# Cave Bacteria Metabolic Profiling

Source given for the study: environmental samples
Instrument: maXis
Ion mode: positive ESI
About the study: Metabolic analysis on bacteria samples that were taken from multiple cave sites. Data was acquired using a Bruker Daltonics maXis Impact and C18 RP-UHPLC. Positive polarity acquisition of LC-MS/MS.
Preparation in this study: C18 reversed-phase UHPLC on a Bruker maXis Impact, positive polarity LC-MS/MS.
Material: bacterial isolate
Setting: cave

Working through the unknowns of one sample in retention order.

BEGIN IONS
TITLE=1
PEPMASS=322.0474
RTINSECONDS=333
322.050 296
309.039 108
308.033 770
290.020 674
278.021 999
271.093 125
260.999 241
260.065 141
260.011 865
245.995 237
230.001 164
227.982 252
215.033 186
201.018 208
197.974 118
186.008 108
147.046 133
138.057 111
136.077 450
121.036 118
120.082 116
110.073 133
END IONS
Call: Candidate ion formulas, none certain: C15H13ClNO5+, score 0.08. Mass differences fit CH4O to 290.020.

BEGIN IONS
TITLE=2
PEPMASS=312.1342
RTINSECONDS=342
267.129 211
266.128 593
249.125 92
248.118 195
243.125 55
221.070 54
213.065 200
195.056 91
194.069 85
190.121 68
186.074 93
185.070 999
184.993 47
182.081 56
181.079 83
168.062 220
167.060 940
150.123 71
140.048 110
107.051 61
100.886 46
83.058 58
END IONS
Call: Tentatively CC(C)C(NC(=O)c1cc2c(cn1)[nH]c1ccccc12)C(=O)O (C17H17N3O3, [M+H]+). Estimated probability 0.55.
Peak formulas, by exact mass: m/z 266.128 C16H16N3O+ | m/z 248.118 C16H14N3+ | m/z 221.070 C14H9N2O+ | m/z 213.065 C12H9N2O2+ | m/z 195.056 C12H7N2O+ | m/z 185.070 C11H9N2O+ | m/z 182.081 C9H12NO3+ | m/z 167.060 C11H7N2+
Candidates for C17H17N3O3 [M+H]+, with the chance of each: CC(C)C(NC(=O)c1cc2c(cn1)[nH]c1ccccc12)C(=O)O 0.55 | CC(C)C(NC(=O)c1nccc2c1[nH]c1ccccc12)C(=O)O (in silico) 0.05 | something else 0.40

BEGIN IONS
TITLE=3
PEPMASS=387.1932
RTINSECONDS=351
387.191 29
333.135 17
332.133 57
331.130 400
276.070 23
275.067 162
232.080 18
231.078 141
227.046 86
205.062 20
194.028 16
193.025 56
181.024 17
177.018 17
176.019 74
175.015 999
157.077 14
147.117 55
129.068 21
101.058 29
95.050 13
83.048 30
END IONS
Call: Ion formula probably C19H32O6P+. Estimated probability 0.66.
Peak formulas, by exact mass: m/z 387.191 C19H32O6P+ (precursor) | m/z 331.130 C15H24O6P+ | m/z 275.067 C11H16O6P+ | m/z 231.078 C10H16O4P+ | m/z 227.046 C10H12O4P+ | m/z 193.025 C6H10O5P+ | m/z 175.015 C6H8O4P+ | m/z 147.117 C11H15+
Candidates for C19H31O6P [M+H]+, with the chance of each: CC(C)(C)c1ccc(OP2(=O)OCC(CO)(CO)CO2)c(C(C)(C)C)c1 (in silico) 0.18 | something else 0.82

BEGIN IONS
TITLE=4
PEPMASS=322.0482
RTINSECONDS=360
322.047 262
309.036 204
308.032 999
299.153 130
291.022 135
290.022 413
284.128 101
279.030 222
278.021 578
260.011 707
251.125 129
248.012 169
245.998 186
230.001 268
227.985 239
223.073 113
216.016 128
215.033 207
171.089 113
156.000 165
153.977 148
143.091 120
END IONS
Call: Candidate ion formulas, none certain: C13H12N3O5S+, score 0.48. Mass differences fit CH4O to 290.022.

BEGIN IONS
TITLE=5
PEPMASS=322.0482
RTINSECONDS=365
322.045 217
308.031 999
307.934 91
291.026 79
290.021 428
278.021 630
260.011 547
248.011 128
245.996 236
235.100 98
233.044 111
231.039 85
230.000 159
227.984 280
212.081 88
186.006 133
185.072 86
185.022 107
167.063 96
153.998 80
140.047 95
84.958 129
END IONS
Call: Candidate ion formulas, none certain: C13H12N3O5S+, score 0.44. Mass differences fit CH4O to 290.021.

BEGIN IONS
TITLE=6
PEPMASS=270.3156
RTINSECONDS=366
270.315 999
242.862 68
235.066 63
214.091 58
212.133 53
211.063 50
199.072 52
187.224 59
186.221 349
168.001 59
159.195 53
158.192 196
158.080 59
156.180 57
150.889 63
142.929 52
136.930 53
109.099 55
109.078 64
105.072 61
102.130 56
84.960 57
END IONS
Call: Ion formula probably C18H40N+.

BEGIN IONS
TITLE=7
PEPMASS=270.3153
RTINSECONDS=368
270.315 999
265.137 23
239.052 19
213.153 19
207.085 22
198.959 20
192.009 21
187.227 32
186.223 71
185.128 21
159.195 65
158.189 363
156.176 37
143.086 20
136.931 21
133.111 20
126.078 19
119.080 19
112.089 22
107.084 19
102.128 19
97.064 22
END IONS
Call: Ion formula probably C18H40N+. Likely class: Organonitrogen compounds. Estimated probability 0.86.
Peak formulas, by exact mass: m/z 270.315 C18H40N+ (precursor) | m/z 186.223 C12H28N+ | m/z 158.189 C10H24N+ | m/z 156.176 C10H22N+ | m/z 102.128 C6H16N+

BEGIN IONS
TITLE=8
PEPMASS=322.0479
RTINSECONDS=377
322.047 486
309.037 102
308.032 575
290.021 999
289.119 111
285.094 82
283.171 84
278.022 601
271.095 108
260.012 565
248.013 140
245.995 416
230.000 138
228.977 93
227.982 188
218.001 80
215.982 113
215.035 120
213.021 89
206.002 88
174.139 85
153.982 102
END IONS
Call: Candidate ion formulas, none certain: C13H12N3O5S+, score 0.37. Mass differences fit CH4O to 290.021.

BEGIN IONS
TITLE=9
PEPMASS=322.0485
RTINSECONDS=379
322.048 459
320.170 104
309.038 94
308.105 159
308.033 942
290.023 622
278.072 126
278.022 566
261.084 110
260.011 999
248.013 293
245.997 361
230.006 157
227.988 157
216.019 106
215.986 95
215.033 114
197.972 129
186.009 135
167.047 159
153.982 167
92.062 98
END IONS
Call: Candidate ion formulas, none certain: C13H12N3O5S+, score 0.59. Top candidate: [M+H]+ of C13H11N3O5S. Under C13H12N3O5S+: peaks explained: 308.033 C12H10N3O5S+, 290.023 C12H8N3O4S+, 278.022 C11H8N3O4S+, 260.011 C11H6N3O3S+, 248.013 C10H6N3O3S+, 215.033 C12H7O4+, 167.047 C7H7N2O3+, 153.982 C2H4NO5S+. Mass differences fit CH4O to 290.023.

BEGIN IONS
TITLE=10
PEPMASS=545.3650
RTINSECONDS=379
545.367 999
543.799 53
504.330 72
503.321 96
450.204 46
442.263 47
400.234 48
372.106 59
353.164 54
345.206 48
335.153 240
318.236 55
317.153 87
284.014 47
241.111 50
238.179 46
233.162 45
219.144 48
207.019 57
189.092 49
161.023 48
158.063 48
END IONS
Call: Mass differences fit C3H6 to 503.321.

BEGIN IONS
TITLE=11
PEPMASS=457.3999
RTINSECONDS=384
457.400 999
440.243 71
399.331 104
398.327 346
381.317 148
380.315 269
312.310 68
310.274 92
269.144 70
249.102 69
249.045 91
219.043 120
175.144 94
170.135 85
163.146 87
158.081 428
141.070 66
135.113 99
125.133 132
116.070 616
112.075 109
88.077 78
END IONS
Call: Candidate ion formulas, none certain: C26H53N2O4+, score 0.29. Mass differences fit C3H9N to 398.327. Small ions: 125.133 C9H17+, 116.070 C5H10NO2+, 88.077 C4H10NO+.

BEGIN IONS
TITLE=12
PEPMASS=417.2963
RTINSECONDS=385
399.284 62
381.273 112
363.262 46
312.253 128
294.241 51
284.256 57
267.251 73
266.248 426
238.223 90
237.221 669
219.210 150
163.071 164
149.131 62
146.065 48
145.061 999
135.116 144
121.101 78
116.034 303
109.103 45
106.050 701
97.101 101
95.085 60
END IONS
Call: C21H41N2O6+; most likely C21H40N2O6 as [M+H]+. No structure assigned. Estimated probability 0.89.
Peak formulas, by exact mass: m/z 399.284 C21H39N2O5+ | m/z 381.273 C21H37N2O4+ | m/z 312.253 C18H34NO3+ | m/z 294.241 C18H32NO2+ | m/z 284.256 C17H34NO2+ | m/z 266.248 C17H32NO+ | m/z 237.221 C16H29O+ | m/z 219.210 C16H27+ | m/z 163.071 C5H11N2O4+ | m/z 149.131 C11H17+ | m/z 145.061 C5H9N2O3+ | m/z 135.116 C10H15+ | m/z 121.101 C9H13+ | m/z 116.034 C4H6NO3+ | m/z 109.103 C8H13+ | m/z 106.050 C3H8NO3+ | m/z 97.101 C7H13+ | m/z 95.085 C7H11+
Candidates for C21H40N2O6 [M+H]+, with the chance of each: CCCCCCCCCCCCCC(O)CC(=O)NCC(=O)NC(CO)C(=O)O (in silico) 0.17 | CC(C)CCCCCCCCCCC(O)CC(=O)NCC(=O)NC(CO)C(=O)O (in silico) 0.05 | something else 0.78

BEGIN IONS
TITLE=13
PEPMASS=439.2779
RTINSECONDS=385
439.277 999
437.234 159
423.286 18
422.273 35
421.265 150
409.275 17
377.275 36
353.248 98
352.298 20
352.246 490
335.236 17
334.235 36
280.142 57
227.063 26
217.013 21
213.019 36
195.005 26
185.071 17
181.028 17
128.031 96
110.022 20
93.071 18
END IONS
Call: Ion formula probably C21H40N2NaO6+. Estimated probability 0.62.
Peak formulas, by exact mass: m/z 439.277 C21H40N2NaO6+ (precursor) | m/z 421.265 C21H38N2NaO5+ | m/z 377.275 C20H38N2NaO3+ | m/z 227.063 C7H12N2NaO5+ | m/z 128.031 C3H7NNaO3+

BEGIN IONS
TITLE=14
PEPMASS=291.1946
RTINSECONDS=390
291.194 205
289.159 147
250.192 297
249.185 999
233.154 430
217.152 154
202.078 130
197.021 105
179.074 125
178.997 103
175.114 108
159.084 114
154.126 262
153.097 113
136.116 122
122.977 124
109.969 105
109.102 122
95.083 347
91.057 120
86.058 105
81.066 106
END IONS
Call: Ion formula probably C18H27O3+. Much of the strong signal is not assigned to this ion.

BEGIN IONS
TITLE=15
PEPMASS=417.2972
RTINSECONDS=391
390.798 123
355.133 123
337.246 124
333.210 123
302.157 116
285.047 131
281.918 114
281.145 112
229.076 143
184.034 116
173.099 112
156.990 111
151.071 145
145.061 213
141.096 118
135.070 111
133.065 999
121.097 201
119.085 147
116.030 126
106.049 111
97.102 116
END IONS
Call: C21H41N2O6+; most likely C21H40N2O6 as [M+H]+. No structure assigned. This scan alone may not settle the call. Estimated probability 0.83.
Peak formulas, by exact mass: m/z 302.157 C14H24NO6+ | m/z 151.071 C4H11N2O4+ | m/z 145.061 C5H9N2O3+ | m/z 133.065 C9H9O+ | m/z 121.097 C4H13N2O2+ | m/z 119.085 C9H11+ | m/z 106.049 C3H8NO3+ | m/z 97.102 C7H13+
Candidates for C21H40N2O6 [M+H]+, with the chance of each: CCCCCCCCCCCCCC(O)CC(=O)NCC(=O)NC(CO)C(=O)O (in silico) 0.14 | CC(C)CCCCCCCCCCC(O)CC(=O)NCC(=O)NC(CO)C(=O)O (in silico) 0.04 | something else 0.82

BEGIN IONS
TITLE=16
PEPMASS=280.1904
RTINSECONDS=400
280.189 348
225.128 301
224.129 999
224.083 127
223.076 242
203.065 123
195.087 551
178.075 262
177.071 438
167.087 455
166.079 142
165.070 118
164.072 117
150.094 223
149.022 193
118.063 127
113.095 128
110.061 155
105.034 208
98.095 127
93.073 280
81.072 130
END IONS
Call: Composition C16H26NO3+; not identified further. This scan alone may not settle the call.

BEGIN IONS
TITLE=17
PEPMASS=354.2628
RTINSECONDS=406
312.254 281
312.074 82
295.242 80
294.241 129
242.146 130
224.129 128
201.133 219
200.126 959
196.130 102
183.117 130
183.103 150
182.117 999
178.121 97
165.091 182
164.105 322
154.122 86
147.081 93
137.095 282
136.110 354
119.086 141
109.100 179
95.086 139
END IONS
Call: C20H36NO4+; most likely C20H35NO4 as [M+H]+. No structure assigned. Estimated probability 0.71.
Peak formulas, by exact mass: m/z 312.254 C18H34NO3+ | m/z 294.241 C18H32NO2+ | m/z 224.129 C12H18NO3+ | m/z 200.126 C10H18NO3+ | m/z 183.117 C14H15+ | m/z 183.103 C10H15O3+ | m/z 182.117 C10H16NO2+ | m/z 165.091 C10H13O2+ | m/z 164.105 C10H14NO+ | m/z 154.122 C9H16NO+ | m/z 147.081 C10H11O+ | m/z 137.095 C9H13O+ | m/z 136.110 C9H14N+ | m/z 119.086 C9H11+ | m/z 109.100 C8H13+ | m/z 95.086 C7H11+

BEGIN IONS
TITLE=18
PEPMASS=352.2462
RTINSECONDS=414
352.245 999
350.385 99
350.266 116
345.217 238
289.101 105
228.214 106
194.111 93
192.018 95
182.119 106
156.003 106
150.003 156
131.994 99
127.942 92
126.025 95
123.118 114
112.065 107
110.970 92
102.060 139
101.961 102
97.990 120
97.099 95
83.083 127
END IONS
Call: Composition C18H35NNaO4+; not identified further. This ion alone may not settle the call.

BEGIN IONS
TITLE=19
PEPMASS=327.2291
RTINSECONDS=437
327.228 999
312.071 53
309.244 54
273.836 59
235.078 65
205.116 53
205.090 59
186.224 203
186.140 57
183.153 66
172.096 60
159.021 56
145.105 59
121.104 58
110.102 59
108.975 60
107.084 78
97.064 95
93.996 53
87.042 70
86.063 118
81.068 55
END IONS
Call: Composition C20H32NaO2+; not identified further. This ion alone may not settle the call.

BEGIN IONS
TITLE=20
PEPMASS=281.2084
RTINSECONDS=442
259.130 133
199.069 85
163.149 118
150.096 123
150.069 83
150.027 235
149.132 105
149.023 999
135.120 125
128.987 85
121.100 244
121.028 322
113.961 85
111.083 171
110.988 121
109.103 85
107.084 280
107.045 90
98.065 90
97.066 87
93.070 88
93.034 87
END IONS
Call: Small ions: 163.149 C12H19+, 109.103 C8H13+.

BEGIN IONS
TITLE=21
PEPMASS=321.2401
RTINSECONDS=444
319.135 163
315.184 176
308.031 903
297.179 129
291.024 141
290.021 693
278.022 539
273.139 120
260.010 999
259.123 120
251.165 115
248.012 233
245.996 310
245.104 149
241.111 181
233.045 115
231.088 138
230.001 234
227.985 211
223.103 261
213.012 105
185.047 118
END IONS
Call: Ion formula probably C20H33O3+. This scan alone may not settle the call. Much of the strong signal is not assigned to this ion.

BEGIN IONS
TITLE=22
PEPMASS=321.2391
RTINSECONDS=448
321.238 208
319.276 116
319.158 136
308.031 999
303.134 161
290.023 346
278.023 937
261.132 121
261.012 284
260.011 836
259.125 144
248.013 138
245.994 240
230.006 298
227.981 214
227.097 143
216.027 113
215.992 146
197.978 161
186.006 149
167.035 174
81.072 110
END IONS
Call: Ion formula probably C20H33O3+. This scan alone may not settle the call. Much of the strong signal is not assigned to this ion.
